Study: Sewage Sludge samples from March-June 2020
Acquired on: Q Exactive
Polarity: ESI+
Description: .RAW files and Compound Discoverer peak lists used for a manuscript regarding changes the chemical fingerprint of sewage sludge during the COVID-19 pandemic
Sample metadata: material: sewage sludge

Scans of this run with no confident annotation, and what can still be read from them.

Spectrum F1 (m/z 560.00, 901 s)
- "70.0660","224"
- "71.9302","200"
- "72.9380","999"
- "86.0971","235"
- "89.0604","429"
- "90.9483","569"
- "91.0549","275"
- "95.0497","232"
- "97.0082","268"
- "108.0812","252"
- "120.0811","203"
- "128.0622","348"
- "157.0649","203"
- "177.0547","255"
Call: Reads as inorganic or metal-containing ion. This scan alone may not settle the call.

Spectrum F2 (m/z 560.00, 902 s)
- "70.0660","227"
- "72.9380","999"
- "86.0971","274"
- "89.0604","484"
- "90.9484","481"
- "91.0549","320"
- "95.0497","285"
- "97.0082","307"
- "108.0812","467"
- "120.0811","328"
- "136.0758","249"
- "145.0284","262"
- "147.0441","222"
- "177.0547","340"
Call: Reads as inorganic or metal-containing ion. This scan alone may not settle the call.

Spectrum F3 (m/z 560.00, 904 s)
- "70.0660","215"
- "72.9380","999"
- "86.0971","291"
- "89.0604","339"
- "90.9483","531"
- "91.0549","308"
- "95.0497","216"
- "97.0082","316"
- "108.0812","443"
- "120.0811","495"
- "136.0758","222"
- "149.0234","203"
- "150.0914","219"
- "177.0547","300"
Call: Reads as inorganic or metal-containing ion. This scan alone may not settle the call.

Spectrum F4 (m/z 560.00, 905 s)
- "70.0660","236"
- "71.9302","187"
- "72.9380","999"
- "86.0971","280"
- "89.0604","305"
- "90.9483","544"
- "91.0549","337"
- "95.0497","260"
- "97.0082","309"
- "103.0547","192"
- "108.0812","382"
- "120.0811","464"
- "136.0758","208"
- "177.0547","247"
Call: Reads as inorganic or metal-containing ion. This scan alone may not settle the call.

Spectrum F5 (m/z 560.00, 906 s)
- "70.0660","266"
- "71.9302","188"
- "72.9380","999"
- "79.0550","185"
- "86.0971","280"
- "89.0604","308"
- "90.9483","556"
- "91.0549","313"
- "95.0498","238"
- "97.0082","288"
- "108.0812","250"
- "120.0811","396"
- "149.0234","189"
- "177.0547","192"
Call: Reads as inorganic or metal-containing ion. This scan alone may not settle the call.

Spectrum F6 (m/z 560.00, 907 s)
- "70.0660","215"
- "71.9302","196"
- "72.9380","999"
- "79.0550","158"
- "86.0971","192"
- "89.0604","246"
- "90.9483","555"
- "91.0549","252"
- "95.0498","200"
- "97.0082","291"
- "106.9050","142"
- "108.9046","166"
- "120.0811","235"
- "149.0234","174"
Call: Reads as inorganic or metal-containing ion. This scan alone may not settle the call.

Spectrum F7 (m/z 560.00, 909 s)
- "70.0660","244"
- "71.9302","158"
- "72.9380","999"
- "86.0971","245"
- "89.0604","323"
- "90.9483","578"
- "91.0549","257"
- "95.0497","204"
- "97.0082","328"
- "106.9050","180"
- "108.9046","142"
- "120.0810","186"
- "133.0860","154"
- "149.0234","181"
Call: Reads as inorganic or metal-containing ion. This scan alone may not settle the call.

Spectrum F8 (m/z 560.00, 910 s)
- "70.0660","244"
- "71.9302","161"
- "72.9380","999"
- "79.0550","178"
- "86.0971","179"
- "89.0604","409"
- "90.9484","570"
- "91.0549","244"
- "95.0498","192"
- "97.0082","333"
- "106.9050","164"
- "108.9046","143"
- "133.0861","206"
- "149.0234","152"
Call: Reads as inorganic or metal-containing ion. This scan alone may not settle the call.

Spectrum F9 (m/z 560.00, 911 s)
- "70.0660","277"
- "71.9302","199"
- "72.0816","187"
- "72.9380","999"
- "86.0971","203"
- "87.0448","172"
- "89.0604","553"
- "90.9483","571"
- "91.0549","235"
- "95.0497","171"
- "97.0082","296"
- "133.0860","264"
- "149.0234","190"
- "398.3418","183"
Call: Reads as inorganic or metal-containing ion. This scan alone may not settle the call.

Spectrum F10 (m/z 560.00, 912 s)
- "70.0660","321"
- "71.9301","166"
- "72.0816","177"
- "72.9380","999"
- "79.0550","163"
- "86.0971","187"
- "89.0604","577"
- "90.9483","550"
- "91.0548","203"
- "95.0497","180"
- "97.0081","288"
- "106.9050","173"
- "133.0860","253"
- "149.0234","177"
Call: Reads as inorganic or metal-containing ion. This scan alone may not settle the call.

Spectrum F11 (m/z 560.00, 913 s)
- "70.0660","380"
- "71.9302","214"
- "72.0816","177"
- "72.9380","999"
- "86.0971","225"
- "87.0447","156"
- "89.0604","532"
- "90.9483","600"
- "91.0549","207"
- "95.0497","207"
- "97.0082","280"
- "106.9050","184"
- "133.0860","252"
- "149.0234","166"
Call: Reads as inorganic or metal-containing ion. This scan alone may not settle the call.

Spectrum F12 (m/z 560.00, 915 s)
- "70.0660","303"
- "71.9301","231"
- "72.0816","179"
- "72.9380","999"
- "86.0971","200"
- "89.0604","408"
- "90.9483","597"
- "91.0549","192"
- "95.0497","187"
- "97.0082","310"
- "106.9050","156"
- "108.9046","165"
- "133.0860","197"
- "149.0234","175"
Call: Reads as inorganic or metal-containing ion. This scan alone may not settle the call.

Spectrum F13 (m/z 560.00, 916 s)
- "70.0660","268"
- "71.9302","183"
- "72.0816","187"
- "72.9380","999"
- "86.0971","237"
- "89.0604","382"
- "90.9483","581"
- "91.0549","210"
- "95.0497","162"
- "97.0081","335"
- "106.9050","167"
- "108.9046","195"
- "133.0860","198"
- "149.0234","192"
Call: Reads as inorganic or metal-containing ion. This scan alone may not settle the call.

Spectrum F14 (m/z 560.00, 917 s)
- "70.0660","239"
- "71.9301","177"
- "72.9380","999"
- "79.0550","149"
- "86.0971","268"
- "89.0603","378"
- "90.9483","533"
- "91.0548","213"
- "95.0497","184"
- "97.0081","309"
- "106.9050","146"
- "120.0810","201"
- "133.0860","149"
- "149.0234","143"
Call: Reads as inorganic or metal-containing ion. This scan alone may not settle the call.

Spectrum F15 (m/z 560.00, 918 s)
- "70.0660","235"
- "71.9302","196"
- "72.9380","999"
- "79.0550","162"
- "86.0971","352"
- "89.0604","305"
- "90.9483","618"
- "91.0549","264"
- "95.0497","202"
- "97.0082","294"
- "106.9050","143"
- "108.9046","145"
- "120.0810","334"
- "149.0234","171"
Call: Reads as inorganic or metal-containing ion. This scan alone may not settle the call.

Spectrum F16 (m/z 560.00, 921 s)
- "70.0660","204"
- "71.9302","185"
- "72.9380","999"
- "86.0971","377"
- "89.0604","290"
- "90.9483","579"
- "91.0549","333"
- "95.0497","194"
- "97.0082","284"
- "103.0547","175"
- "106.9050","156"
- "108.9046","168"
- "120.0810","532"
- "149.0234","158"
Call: Reads as inorganic or metal-containing ion. This scan alone may not settle the call.

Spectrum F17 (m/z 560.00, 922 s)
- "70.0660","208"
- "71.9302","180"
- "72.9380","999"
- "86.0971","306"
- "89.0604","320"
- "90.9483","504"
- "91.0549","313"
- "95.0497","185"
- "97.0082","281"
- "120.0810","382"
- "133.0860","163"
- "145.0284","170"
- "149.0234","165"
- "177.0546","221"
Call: Reads as inorganic or metal-containing ion. This scan alone may not settle the call.

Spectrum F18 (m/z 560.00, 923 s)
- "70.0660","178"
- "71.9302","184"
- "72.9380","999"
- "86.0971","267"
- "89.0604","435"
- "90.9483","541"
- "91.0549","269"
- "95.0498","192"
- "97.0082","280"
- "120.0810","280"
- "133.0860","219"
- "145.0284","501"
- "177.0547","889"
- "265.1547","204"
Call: Reads as inorganic or metal-containing ion. This scan alone may not settle the call.

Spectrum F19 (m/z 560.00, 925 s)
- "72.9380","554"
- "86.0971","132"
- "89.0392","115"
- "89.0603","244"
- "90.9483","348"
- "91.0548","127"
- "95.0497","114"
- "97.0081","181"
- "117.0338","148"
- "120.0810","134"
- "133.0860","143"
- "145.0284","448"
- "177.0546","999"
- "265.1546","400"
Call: Reads as inorganic or metal-containing ion. This scan alone may not settle the call.

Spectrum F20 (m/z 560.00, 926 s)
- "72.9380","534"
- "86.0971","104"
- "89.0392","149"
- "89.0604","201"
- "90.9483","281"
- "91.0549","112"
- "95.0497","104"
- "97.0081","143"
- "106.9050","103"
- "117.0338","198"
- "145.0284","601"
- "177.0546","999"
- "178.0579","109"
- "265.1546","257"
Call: Reads as inorganic or metal-containing ion. This scan alone may not settle the call.

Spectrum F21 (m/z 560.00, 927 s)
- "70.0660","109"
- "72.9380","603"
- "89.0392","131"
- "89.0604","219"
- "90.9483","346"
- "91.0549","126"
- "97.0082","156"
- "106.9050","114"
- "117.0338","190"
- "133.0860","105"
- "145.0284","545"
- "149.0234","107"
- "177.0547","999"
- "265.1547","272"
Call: Reads as inorganic or metal-containing ion. This scan alone may not settle the call.

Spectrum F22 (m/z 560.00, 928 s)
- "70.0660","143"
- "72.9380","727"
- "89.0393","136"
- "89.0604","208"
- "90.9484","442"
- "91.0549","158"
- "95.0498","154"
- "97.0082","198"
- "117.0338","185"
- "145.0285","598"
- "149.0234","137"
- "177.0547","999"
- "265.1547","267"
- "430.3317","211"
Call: Reads as inorganic or metal-containing ion. This scan alone may not settle the call.

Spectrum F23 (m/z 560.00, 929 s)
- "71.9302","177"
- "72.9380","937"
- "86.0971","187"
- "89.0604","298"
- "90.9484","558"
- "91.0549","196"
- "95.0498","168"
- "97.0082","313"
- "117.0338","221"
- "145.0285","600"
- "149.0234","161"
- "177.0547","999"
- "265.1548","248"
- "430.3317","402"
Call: Reads as inorganic or metal-containing ion. This scan alone may not settle the call.

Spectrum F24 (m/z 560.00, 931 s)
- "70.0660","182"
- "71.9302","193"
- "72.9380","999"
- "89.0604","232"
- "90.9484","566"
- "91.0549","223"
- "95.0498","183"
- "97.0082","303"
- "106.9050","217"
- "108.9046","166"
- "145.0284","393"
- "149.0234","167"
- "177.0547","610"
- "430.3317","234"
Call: Reads as inorganic or metal-containing ion. This scan alone may not settle the call.

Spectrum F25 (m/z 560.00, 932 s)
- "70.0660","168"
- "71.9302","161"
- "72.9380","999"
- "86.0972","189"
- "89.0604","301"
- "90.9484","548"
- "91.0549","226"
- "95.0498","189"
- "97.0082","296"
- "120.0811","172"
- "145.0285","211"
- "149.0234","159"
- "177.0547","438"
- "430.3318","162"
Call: Reads as inorganic or metal-containing ion. This scan alone may not settle the call.

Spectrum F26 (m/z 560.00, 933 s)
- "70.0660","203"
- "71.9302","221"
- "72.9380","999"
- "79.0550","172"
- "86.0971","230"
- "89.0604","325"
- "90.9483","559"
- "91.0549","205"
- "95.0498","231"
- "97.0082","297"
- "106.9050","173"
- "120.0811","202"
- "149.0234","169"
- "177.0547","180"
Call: Reads as inorganic or metal-containing ion. This scan alone may not settle the call.

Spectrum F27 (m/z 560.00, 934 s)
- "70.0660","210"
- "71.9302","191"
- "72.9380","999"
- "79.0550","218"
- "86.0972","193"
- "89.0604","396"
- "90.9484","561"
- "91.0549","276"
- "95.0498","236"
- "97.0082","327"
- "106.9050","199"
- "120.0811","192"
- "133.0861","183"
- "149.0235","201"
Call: Reads as inorganic or metal-containing ion. This scan alone may not settle the call.

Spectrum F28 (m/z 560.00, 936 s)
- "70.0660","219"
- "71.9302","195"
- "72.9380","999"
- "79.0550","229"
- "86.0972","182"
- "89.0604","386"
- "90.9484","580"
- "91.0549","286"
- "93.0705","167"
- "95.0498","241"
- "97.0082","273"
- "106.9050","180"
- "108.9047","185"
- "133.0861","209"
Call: Reads as inorganic or metal-containing ion. This scan alone may not settle the call.

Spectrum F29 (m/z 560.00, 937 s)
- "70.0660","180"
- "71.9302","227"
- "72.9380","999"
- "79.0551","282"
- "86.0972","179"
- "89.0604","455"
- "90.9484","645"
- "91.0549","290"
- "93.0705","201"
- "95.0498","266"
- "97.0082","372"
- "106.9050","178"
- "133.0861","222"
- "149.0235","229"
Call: Reads as inorganic or metal-containing ion. This scan alone may not settle the call.
